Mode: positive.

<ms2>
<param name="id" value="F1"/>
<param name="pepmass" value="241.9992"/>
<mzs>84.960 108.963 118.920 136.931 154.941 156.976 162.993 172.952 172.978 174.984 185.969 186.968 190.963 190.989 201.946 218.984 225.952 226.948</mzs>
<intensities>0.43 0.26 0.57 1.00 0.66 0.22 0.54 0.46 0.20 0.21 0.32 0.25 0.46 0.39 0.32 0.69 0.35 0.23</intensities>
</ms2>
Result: Likely inorganic or metal-containing ion. Confidence 0.80. tR 14 s.

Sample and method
Organism or sample type: Ceratotherium simum simum
Instrument: maXis
Preparation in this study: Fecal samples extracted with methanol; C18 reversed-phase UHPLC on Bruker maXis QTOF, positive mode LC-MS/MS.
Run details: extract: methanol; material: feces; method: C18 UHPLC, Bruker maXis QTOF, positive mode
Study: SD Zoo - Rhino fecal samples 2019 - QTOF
